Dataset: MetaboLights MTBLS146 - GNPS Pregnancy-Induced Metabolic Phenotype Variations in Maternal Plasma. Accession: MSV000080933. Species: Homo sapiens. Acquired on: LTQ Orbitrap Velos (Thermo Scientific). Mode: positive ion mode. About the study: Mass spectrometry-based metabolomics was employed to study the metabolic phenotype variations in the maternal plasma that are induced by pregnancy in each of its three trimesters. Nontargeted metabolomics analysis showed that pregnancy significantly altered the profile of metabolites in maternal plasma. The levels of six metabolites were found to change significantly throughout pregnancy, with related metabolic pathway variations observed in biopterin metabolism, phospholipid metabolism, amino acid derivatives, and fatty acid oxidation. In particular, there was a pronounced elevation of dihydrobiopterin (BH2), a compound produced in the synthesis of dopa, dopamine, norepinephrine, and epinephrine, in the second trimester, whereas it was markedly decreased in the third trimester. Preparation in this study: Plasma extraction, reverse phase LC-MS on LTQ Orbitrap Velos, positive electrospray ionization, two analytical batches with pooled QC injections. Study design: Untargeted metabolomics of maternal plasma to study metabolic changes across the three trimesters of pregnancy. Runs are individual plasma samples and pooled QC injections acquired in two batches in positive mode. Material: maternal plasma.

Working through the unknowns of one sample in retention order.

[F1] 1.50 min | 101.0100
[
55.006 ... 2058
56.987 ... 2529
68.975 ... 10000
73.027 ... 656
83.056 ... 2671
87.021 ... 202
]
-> Likely inorganic or metal-containing ion. A better scan would help confirm this.

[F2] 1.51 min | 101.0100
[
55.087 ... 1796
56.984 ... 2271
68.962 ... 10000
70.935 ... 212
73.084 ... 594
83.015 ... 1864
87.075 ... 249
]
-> Likely inorganic or metal-containing ion.

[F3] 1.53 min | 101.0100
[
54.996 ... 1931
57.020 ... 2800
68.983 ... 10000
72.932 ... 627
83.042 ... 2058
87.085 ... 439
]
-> Likely inorganic or metal-containing ion. A better scan would help confirm this.

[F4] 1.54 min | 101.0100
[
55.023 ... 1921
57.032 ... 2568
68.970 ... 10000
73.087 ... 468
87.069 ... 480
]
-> Likely inorganic or metal-containing ion. A better scan would help confirm this.

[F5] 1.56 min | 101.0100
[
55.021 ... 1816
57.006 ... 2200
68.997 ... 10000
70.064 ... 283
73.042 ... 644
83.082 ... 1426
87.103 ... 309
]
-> Likely inorganic or metal-containing ion. A better scan would help confirm this.

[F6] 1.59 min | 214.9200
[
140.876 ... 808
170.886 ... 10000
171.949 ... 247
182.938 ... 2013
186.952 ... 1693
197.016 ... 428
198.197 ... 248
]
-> Likely inorganic or metal-containing ion.

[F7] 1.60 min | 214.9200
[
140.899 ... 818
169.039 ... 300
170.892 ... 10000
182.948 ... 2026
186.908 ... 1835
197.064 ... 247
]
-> Likely inorganic or metal-containing ion. A better scan would help confirm this.

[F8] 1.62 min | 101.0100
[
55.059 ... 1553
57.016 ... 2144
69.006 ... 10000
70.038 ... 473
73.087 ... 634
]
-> Likely inorganic or metal-containing ion. A better scan would help confirm this.

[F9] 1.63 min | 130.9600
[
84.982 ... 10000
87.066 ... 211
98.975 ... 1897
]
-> Likely inorganic or metal-containing ion.

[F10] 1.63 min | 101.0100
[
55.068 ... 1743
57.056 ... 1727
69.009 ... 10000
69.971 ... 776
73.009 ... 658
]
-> Likely inorganic or metal-containing ion. A better scan would help confirm this.

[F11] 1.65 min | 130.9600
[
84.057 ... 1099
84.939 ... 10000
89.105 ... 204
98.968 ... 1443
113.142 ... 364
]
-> Likely inorganic or metal-containing ion. A better scan would help confirm this.

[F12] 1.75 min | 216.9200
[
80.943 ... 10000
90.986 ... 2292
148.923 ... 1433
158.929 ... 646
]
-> Likely inorganic or metal-containing ion.

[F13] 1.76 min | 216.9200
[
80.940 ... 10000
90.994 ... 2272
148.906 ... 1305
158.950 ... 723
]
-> Likely inorganic or metal-containing ion. A better scan would help confirm this.

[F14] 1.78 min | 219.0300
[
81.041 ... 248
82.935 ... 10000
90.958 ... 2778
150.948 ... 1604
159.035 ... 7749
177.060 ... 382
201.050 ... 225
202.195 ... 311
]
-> Likely inorganic or metal-containing ion. A better scan would help confirm this.

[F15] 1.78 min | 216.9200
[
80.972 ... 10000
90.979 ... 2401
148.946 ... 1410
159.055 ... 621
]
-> Likely inorganic or metal-containing ion.
